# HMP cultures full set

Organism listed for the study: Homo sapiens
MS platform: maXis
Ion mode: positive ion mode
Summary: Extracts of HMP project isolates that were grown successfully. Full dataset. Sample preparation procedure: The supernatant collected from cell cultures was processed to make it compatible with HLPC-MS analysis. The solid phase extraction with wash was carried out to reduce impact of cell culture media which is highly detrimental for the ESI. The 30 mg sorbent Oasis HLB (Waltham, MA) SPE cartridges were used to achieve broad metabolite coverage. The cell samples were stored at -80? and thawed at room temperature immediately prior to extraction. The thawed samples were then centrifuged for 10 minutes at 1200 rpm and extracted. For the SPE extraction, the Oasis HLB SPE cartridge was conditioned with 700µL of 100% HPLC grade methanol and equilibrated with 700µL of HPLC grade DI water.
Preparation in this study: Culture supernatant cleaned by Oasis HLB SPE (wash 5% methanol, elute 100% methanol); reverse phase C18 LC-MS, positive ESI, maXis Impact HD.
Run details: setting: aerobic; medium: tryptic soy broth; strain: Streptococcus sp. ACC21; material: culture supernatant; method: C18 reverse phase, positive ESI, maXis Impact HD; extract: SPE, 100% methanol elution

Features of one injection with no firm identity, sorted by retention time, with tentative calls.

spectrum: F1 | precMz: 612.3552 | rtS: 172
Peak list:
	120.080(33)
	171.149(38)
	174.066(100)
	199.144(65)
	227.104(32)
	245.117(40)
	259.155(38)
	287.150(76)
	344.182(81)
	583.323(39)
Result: Low-mass fragments fit 171.149 C9H19N2O+, 120.080 C8H10N+. No formula scored well. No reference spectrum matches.

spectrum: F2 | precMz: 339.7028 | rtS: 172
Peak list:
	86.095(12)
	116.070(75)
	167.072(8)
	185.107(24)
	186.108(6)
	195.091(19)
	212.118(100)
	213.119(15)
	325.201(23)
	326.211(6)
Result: Low-mass fragments fit 116.070 C5H10NO2+, 86.095 C5H12N+. No formula scored well. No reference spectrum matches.

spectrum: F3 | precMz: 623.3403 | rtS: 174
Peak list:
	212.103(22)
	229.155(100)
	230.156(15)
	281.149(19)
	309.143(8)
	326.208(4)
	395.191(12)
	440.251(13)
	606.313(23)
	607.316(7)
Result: Ion C29H47N6O9+, likely [M+H]+ of C29H46N6O9; structure open.
Peak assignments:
  212.103 = C9H14N3O3+
  229.155 = C11H21N2O3+
  395.191 = C18H27N4O6+
  606.313 = C29H44N5O9+ (loss of NH3)

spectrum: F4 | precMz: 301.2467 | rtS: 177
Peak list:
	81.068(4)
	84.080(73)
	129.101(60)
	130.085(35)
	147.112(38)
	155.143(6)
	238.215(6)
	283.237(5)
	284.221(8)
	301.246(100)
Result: Tentatively Lys-C10:0, CCCCCCCCCC(=O)NC(CCCCN)C(=O)O (C16H32N2O3, [M+H]+). Class: Carboxylic acids and derivatives.
Possible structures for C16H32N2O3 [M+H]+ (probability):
  Lys-C10:0, CCCCCCCCCC(=O)NC(CCCCN)C(=O)O (0.64)
  none of these (0.36)
Peak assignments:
  84.080 = C5H10N+
  129.101 = C6H13N2O+
  130.085 = C6H12NO2+
  147.112 = C6H15N2O2+
  155.143 = C10H19O+
  238.215 = C15H28NO+ (loss of CH5NO2)
  283.237 = C16H31N2O2+ (loss of H2O)
  284.221 = C16H30NO3+ (loss of NH3)
  301.246 = C16H33N2O3+ precursor

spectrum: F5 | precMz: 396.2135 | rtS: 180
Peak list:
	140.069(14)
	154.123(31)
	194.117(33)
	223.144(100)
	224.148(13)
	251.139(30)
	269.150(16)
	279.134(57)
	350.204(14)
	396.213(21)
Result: Ion C19H30N3O6+, likely [M+H]+ of C19H29N3O6; structure open. Class: Carboxylic acids and derivatives.
Peak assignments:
  140.069 = C7H10NO2+
  154.123 = C9H16NO+
  194.117 = C11H16NO2+
  223.144 = C12H19N2O2+
  251.139 = C13H19N2O3+
  269.150 = C13H21N2O4+
  279.134 = C14H19N2O4+
  350.204 = C18H28N3O4+ (loss of CH2O2)
  396.213 = C19H30N3O6+ precursor

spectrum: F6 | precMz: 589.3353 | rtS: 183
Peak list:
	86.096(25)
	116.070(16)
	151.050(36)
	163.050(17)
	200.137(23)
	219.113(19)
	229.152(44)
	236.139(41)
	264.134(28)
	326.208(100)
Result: Ion C29H45N6O7+, likely [M+H]+ of C29H44N6O7; structure open.
Peak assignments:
  86.096 = C5H12N+
  116.070 = C5H10NO2+
  151.050 = C7H7N2O2+
  163.050 = C8H7N2O2+
  219.113 = C12H15N2O2+
  236.139 = C12H18N3O2+
  264.134 = C13H18N3O3+

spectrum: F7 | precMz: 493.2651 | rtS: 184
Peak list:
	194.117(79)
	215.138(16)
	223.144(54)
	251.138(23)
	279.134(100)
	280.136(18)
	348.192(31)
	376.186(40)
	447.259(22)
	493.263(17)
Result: Ion C24H37N4O7+, likely [M+H]+ of C24H36N4O7; structure open.
Peak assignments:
  194.117 = C11H16NO2+
  215.138 = C10H19N2O3+
  223.144 = C12H19N2O2+
  251.138 = C13H19N2O3+
  279.134 = C14H19N2O4+
  376.186 = C19H26N3O5+
  447.259 = C23H35N4O5+ (loss of CH2O2)
  493.263 = C24H37N4O7+ precursor

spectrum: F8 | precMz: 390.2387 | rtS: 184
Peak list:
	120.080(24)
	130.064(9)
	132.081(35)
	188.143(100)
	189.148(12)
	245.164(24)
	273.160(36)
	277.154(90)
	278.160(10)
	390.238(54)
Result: Best ion formula, uncertain: C21H32N3O4+.
Peak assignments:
  120.080 = C8H10N+
  130.064 = C9H8N+
  132.081 = C9H10N+
  188.143 = C13H18N+
  245.164 = C15H21N2O+
  273.160 = C16H21N2O2+
  277.154 = C15H21N2O3+
  390.238 = C21H32N3O4+ precursor

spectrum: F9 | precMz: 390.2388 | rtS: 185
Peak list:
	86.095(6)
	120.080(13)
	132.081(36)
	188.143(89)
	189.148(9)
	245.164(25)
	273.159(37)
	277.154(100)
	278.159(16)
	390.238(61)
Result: Best ion formula, uncertain: C21H32N3O4+.
Peak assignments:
  86.095 = C5H12N+
  120.080 = C8H10N+
  132.081 = C9H10N+
  188.143 = C13H18N+
  245.164 = C15H21N2O+
  273.159 = C16H21N2O2+
  277.154 = C15H21N2O3+
  390.238 = C21H32N3O4+ precursor

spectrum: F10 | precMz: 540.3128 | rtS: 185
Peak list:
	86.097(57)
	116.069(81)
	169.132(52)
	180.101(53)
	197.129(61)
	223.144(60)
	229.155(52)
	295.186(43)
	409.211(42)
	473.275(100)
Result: Low-mass fragments fit 86.097 C5H12N+. No formula scored well. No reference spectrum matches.

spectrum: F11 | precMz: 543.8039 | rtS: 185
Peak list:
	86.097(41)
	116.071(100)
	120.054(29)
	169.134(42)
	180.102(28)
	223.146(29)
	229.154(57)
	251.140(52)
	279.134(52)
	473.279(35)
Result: Low-mass fragments fit 169.134 C9H17N2O+, 116.071 C5H10NO2+, 86.097 C5H12N+. No formula scored well. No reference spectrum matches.

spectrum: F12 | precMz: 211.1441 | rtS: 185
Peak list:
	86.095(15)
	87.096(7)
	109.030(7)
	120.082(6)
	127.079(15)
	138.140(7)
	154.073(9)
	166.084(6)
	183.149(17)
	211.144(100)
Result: Ion C11H19N2O2+, likely [M+H]+ of C11H18N2O2; structure open.

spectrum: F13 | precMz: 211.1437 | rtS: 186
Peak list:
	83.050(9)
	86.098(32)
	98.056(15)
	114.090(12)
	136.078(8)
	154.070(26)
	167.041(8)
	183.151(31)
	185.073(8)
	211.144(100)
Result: The ion is C11H19N2O2+.

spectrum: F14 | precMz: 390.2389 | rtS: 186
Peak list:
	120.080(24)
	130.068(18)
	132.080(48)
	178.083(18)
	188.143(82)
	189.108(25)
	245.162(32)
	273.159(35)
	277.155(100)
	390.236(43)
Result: Best ion formula, uncertain: C21H32N3O4+. This scan alone may not settle the call.
Peak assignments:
  120.080 = C8H10N+
  132.080 = C9H10N+
  188.143 = C13H18N+
  245.162 = C15H21N2O+
  273.159 = C16H21N2O2+
  390.236 = C21H32N3O4+ precursor

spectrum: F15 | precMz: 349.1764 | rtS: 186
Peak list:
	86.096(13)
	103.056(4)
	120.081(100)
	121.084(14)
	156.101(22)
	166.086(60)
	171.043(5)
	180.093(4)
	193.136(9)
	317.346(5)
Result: Ion C18H25N2O5+, likely [M+H]+ of C18H24N2O5; structure open. Class: Carboxylic acids and derivatives.
Peak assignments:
  86.096 = C5H12N+
  120.081 = C8H10N+
  156.101 = C8H14NO2+
  166.086 = C9H12NO2+
  171.043 = C11H7O2+

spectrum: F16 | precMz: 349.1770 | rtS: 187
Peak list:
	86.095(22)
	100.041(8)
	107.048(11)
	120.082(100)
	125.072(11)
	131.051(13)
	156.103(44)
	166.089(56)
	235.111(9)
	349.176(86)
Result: Best ion formula, uncertain: C18H25N2O5+.

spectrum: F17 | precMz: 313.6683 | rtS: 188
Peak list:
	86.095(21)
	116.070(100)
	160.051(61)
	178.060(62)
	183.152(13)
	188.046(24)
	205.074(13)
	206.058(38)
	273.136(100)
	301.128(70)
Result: Low-mass fragments fit 86.095 C5H12N+. No formula scored well. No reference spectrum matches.

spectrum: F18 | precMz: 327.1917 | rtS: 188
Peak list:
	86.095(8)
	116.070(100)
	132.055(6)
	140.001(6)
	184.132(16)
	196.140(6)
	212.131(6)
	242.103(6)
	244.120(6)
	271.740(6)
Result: Ion C16H27N2O5+, likely [M+H]+ of C16H26N2O5; structure open. This scan alone may not settle the call.
Peak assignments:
  86.095 = C5H12N+
  116.070 = C5H10NO2+
  184.132 = C10H18NO2+
  242.103 = C11H16NO5+ (loss of C5H11N)

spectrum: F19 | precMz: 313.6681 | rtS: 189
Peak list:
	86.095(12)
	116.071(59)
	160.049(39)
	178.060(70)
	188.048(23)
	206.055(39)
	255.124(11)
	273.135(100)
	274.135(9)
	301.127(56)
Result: Low-mass fragments fit 86.095 C5H12N+. No formula scored well. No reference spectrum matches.

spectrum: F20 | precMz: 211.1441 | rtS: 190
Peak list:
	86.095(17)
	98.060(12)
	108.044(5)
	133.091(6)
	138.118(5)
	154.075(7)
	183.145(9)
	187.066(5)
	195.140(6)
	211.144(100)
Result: Tentatively Cyclo(proline-leucine), CC(C)CC1NC(=O)C2CCCN2C1=O or a related isomer (C11H18N2O2, [M+H]+).

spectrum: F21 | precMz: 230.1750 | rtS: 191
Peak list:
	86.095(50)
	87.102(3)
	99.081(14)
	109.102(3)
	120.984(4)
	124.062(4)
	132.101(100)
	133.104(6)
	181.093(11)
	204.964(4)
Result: Ion C12H24NO3+, likely [M+H]+ of C12H23NO3; structure open. Class: Carboxylic acids and derivatives. This scan alone may not settle the call.
Peak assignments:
  86.095 = C5H12N+
  132.101 = C6H14NO2+ (loss of C6H10O)

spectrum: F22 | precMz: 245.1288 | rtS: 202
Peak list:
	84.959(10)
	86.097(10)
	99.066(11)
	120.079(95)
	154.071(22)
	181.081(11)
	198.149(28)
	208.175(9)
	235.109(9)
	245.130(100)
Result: Formula candidates: C14H17N2O2+, score 0.72. Assuming C14H17N2O2+: main product ions: 120.079 C8H10N+, 86.097 C5H12N+. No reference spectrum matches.

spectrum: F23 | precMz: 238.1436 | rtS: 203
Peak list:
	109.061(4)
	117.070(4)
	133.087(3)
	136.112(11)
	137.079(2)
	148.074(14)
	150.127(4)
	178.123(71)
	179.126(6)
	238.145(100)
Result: Low-mass fragments fit 150.127 C10H16N+, 136.112 C9H14N+. No formula scored well. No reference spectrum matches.

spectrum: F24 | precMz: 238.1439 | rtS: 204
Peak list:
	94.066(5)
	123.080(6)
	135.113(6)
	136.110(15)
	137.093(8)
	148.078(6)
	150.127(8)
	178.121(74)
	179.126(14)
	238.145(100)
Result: Mass differences fit C2H4O2 to 178.121. Low-mass fragments fit 150.127 C10H16N+. No formula scored well. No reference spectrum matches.

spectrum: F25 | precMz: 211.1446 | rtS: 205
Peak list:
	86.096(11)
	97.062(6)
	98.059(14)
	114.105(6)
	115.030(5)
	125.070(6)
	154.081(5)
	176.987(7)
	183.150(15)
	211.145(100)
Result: Ion C11H19N2O2+, likely [M+H]+ of C11H18N2O2; structure open.

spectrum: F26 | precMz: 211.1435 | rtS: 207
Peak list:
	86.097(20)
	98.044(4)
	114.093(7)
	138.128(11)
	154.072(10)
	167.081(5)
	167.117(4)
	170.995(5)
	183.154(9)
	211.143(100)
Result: Tentatively Cyclo(proline-leucine), CC(C)CC1NC(=O)C2CCCN2C1=O or a related isomer (C11H18N2O2, [M+H]+).

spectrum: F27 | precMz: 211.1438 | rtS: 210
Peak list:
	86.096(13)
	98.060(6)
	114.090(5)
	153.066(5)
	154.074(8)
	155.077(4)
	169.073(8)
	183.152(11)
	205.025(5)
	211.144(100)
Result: Tentatively Cyclo(proline-leucine), CC(C)CC1NC(=O)C2CCCN2C1=O or a related isomer (C11H18N2O2, [M+H]+). Class: Carboxylic acids and derivatives.
Possible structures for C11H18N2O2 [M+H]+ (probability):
  Cyclo(proline-leucine), CC(C)CC1NC(=O)C2CCCN2C1=O (0.43)
  CCCCC1NC(=O)C2CCCN2C1=O (0.04)
  none of these (0.53)
Peak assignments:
  86.096 = C5H12N+
  98.060 = C5H8NO+
  114.090 = C6H12NO+ (loss of C5H7NO)
  153.066 = C7H9N2O2+ (loss of C4H10)
  154.074 = C7H10N2O2+•
  211.144 = C11H19N2O2+ precursor

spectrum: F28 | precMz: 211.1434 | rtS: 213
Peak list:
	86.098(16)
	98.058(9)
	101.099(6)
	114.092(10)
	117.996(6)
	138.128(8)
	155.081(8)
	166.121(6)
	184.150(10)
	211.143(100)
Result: Ion C11H19N2O2+, likely [M+H]+ of C11H18N2O2; structure open.

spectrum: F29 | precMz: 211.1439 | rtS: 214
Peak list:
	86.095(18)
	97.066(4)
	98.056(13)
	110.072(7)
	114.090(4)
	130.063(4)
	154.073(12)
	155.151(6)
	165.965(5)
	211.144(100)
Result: The ion is C11H19N2O2+.

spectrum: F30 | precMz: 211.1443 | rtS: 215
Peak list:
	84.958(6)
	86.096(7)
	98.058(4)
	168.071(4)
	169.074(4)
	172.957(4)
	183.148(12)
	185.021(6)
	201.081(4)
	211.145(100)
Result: Mass differences fit CO to 183.148. Low-mass fragments fit 86.096 C5H12N+. No formula scored well. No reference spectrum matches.

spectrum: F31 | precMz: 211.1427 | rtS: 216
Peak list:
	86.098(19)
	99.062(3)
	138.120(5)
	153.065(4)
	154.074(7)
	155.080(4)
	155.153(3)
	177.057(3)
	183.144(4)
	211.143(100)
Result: The ion is C11H19N2O2+. This scan alone may not settle the call.

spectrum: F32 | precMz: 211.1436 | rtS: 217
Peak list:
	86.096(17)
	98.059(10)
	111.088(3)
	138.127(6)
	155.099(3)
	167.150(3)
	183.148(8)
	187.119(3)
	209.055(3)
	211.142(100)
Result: Ion C11H19N2O2+, likely [M+H]+ of C11H18N2O2; structure open.

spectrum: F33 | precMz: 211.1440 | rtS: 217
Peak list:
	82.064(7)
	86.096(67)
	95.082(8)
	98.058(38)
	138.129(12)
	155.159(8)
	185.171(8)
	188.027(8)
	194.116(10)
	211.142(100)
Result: Ion C11H19N2O2+, likely [M+H]+ of C11H18N2O2; structure open.

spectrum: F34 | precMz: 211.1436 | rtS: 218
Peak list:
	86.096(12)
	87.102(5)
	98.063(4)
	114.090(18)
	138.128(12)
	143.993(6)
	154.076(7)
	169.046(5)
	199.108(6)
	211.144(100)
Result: Tentatively Cyclo(proline-leucine), CC(C)CC1NC(=O)C2CCCN2C1=O or a related isomer (C11H18N2O2, [M+H]+).
